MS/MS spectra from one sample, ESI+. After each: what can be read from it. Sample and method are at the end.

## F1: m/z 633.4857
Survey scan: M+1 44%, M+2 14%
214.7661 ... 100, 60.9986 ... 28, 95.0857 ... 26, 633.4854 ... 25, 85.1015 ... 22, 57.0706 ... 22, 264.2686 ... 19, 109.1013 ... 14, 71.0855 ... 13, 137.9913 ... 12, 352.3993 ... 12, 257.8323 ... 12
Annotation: Composition C37H70KO5+; not identified further. Another ion of the same compound would help confirm this. Much of the strong signal is not assigned to this ion. Elutes at 11.7 min.

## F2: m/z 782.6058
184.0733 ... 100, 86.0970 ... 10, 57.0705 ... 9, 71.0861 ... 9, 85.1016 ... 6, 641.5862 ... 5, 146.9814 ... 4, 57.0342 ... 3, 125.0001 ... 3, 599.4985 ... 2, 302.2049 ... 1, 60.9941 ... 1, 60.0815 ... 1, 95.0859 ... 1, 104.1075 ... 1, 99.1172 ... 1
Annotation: Best ion formula, uncertain: C45H85NO7P+. This spectrum alone may not be enough to confirm it. The spectrum may be mixed. Elutes at 11.6 min.
Peak assignments: 57.0705 = C4H9+; 71.0861 = C5H11+; 85.1016 = C6H13+; 86.0970 = C5H12N+; 184.0733 = C5H15NO4P+

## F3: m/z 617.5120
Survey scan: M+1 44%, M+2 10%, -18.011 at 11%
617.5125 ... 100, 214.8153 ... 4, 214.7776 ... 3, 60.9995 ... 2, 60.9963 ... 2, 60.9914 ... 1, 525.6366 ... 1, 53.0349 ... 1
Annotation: Composition C37H70NaO5+; not identified further. Another ion of the same compound would help confirm this. Elutes at 11.6 min.

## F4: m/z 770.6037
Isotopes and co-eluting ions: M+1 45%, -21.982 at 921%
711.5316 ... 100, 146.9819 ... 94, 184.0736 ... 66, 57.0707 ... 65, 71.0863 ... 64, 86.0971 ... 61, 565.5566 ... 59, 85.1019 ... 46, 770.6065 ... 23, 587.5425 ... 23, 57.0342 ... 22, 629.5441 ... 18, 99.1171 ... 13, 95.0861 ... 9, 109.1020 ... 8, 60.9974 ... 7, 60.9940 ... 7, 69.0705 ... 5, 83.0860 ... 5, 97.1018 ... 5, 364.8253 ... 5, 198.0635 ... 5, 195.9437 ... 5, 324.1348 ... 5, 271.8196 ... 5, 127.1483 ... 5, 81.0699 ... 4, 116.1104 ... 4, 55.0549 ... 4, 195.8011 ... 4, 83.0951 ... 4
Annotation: Ion C42H86NNaO7P+, likely [M+Na]+ of C42H86NO7P; structure open. Elutes at 11.6 min.
Peak assignments: 55.0549 = C4H7+; 57.0342 = C3H5O+; 57.0707 = C4H9+; 69.0705 = C5H9+; 71.0863 = C5H11+; 81.0699 = C6H9+; 83.0860 = C6H11+; 85.1019 = C6H13+; 86.0971 = C5H12N+; 95.0861 = C7H11+; 97.1018 = C7H13+; 99.1171 = C7H15+; 109.1020 = C8H13+; 127.1483 = C9H19+; 146.9819 = C2H5NaO4P+; 565.5566 = C37H73O3+; 587.5425 = C39H71O3+; 711.5316 = C39H77NaO7P+ loss of C3H9N; 770.6065 = precursor

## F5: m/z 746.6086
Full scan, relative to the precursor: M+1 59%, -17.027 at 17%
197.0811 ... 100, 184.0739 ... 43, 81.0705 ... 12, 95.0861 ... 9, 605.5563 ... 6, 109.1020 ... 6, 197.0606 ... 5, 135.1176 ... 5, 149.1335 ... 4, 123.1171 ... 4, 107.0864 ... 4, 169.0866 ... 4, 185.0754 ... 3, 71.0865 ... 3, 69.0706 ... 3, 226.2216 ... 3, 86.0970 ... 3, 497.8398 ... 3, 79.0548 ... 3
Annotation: Candidate ion formulas, none certain: C49H80NO4+ (score 0.73, explains 86%). If right, neutral C49H76O4, [M+NH4]+. If C49H80NO4+: fragments: 197.0811 C10H13O4+, 197.0606 C13H9O2+, 135.1176 C10H15+, 109.1020 C8H13+, 95.0861 C7H11+, 81.0705 C6H9+. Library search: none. Elutes at 11.6 min.

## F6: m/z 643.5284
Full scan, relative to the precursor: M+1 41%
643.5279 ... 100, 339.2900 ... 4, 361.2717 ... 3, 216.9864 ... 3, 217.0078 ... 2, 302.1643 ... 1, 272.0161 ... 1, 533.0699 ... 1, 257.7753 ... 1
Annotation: Best ion formula, uncertain: C39H72NaO5+. Elutes at 11.6 min.

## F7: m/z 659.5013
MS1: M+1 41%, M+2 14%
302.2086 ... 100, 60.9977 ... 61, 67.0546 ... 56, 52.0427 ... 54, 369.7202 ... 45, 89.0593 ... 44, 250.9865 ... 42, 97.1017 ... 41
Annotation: Composition C39H72KO5+; not identified further. Another ion of the same compound would help confirm this. Elutes at 11.7 min.

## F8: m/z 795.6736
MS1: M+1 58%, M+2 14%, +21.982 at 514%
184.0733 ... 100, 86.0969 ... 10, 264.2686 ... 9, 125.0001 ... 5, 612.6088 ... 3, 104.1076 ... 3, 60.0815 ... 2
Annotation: Probably SM 42:2;O2, C47H93N2O6P, as [M+H-H2O]+. Another ion of the same compound would help confirm this. Elutes at 11.8 min.
Peak assignments: 86.0969 = C5H12N+; 125.0001 = C2H6O4P+; 184.0733 = C5H15NO4P+; 264.2686 = C18H34N+

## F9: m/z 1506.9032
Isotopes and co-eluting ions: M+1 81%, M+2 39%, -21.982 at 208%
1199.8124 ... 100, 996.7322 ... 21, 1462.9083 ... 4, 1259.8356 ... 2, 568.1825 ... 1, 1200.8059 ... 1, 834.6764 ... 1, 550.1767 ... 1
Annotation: Tentatively CCCCCCCCCCCCCC=CC(O)C(COC1OC(CO)C(OC2OC(CO)C(OC3OC(CO)C(O)C(O)C3NC(C)=O)C(OC3(C(=O)O)CC(O)C(NC(=O)CO)C(C(O)C(O)CO)O3)C2O)C(O)C1O)NC(=O)CCCCCCCCCCCCCCCCCCCCCCC or a related isomer (C73H133N3O27, [M+Na]+). Elutes at 11.5 min.
Structure candidates for C73H133N3O27 [M+Na]+, most likely first: CCCCCCCCCCCCCC=CC(O)C(COC1OC(CO)C(OC2OC(CO)C(OC3OC(CO)C(O)C(O)C3NC(C)=O)C(OC3(C(=O)O)CC(O)C(NC(=O)CO)C(C(O)C(O)CO)O3)C2O)C(O)C1O)NC(=O)CCCCCCCCCCCCCCCCCCCCCCC (21%); not listed (79%)

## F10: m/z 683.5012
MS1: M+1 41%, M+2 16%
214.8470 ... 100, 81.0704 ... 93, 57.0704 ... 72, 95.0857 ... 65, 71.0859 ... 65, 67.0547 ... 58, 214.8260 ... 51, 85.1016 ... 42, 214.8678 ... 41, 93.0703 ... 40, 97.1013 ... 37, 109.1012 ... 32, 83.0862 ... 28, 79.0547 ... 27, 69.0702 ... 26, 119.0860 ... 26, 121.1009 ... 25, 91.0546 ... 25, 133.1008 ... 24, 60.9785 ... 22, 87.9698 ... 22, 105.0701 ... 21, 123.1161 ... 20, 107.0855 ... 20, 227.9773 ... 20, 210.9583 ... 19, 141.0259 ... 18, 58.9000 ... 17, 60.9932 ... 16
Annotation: Composition C41H72KO5+; not identified further. Class: Glycerolipids. Another ion of the same compound would help confirm this. Elutes at 11.6 min.
Peak assignments: 57.0704 = C4H9+; 60.9932 = CHO3+; 67.0547 = C5H7+; 69.0702 = C5H9+; 71.0859 = C5H11+; 79.0547 = C6H7+; 81.0704 = C6H9+; 83.0862 = C6H11+; 85.1016 = C6H13+; 91.0546 = C7H7+; 93.0703 = C7H9+; 95.0857 = C7H11+; 97.1013 = C7H13+; 105.0701 = C8H9+; 107.0855 = C8H11+; 109.1012 = C8H13+; 119.0860 = C9H11+; 121.1009 = C9H13+; 133.1008 = C10H13+

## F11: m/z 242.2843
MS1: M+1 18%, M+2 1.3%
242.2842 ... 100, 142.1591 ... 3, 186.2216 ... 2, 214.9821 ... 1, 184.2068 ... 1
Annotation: Tentatively Tetrabutylammonium, CCCC[N+](CCCC)(CCCC)CCCC or a related isomer (C16H36N, [M]+). Elutes at 11.7 min.
Peak assignments: 142.1591 = C9H20N+; 184.2068 = C12H26N+ loss of C4H10; 186.2216 = C12H28N+ loss of C4H8; 242.2842 = precursor
Structure candidates for C16H36N [M]+, most likely first: Tetrabutylammonium, CCCC[N+](CCCC)(CCCC)CCCC (37%); not listed (63%)

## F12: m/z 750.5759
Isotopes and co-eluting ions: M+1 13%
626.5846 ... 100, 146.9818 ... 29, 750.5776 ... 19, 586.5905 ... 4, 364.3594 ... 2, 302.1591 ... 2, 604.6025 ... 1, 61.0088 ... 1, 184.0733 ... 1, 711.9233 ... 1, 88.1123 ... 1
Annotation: Candidate ion formulas, none certain: C42H82NNaO6P+ (score 0.16, explains 92%). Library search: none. Elutes at 11.9 min.

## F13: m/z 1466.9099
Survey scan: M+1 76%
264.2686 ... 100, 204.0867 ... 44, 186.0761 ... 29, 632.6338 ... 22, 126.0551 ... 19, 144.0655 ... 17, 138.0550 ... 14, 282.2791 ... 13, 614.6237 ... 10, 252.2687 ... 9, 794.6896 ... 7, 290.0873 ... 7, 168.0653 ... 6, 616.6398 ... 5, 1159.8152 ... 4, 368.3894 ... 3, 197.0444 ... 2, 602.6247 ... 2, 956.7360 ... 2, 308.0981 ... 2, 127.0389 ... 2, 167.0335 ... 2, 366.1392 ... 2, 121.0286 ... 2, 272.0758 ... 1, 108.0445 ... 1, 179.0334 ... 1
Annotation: Best ion formula, uncertain: C73H132N3O26+. Class: Sphingolipids. Elutes at 11.5 min.
Peak assignments: 126.0551 = C6H8NO2+; 138.0550 = C7H8NO2+; 144.0655 = C6H10NO3+; 168.0653 = C8H10NO3+; 186.0761 = C8H12NO4+; 204.0867 = C8H14NO5+; 252.2687 = C17H34N+; 264.2686 = C18H34N+; 282.2791 = C18H36NO+; 290.0873 = C11H16NO8+

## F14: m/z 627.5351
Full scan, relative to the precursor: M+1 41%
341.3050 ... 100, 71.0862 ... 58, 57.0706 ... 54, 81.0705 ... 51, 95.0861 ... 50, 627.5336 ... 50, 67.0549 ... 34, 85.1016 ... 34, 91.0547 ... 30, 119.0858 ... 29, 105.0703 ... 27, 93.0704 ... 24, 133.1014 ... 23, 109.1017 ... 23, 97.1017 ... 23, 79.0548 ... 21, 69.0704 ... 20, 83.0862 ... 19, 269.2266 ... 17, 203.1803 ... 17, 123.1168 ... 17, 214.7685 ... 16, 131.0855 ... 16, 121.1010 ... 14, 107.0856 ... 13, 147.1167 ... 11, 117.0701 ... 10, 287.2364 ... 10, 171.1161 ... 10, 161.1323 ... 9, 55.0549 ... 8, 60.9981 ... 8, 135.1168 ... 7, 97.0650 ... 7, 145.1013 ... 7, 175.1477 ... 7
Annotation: Best ion formula, uncertain: C41H71O4+. Elutes at 11.6 min.
Peak assignments: 55.0549 = C4H7+; 57.0706 = C4H9+; 67.0549 = C5H7+; 69.0704 = C5H9+; 71.0862 = C5H11+; 79.0548 = C6H7+; 81.0705 = C6H9+; 83.0862 = C6H11+; 85.1016 = C6H13+; 91.0547 = C7H7+; 93.0704 = C7H9+; 95.0861 = C7H11+; 97.0650 = C6H9O+; 97.1017 = C7H13+; 105.0703 = C8H9+; 107.0856 = C8H11+; 109.1017 = C8H13+; 117.0701 = C9H9+; 119.0858 = C9H11+; 121.1010 = C9H13+; 123.1168 = C9H15+; 131.0855 = C10H11+; 133.1014 = C10H13+; 135.1168 = C10H15+; 145.1013 = C11H13+; 147.1167 = C11H15+; 161.1323 = C12H17+; 203.1803 = C15H23+; 269.2266 = C20H29+; 341.3050 = C21H41O3+; 627.5336 = precursor

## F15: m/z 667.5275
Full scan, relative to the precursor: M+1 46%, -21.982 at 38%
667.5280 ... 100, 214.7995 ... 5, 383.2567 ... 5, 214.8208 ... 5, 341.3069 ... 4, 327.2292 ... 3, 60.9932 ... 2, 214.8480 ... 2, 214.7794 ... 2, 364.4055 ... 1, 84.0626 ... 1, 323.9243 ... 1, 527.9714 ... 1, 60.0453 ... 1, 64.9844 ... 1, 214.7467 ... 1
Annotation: Composition C41H72NaO5+; not identified further. Another ion of the same compound would help confirm this. Elutes at 11.6 min.

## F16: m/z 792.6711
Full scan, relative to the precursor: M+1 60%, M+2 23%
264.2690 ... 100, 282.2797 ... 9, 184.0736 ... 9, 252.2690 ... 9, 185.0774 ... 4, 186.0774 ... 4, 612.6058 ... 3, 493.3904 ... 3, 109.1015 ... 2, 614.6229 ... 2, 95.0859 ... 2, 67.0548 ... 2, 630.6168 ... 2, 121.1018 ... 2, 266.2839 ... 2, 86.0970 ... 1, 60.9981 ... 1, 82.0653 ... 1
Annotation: Probably HexCer 42:2;O2, C48H91NO8, as [M+H-H2O]+. Elutes at 11.9 min.
Peak assignments: 252.2690 = C17H34N+; 264.2690 = C18H34N+; 282.2797 = C18H36NO+

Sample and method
Species: Mus musculus
Acquired on: Thermo Q Exactive HF-X Orbitrap
Sample: strain: C57BL/6J; extract: water/methanol/MTBE liquid-liquid partition; method: reversed phase C18 lipidomics, positive/negative switching; material: liver; genotype: wild type; experimental factor(s): p53 +/+
Title: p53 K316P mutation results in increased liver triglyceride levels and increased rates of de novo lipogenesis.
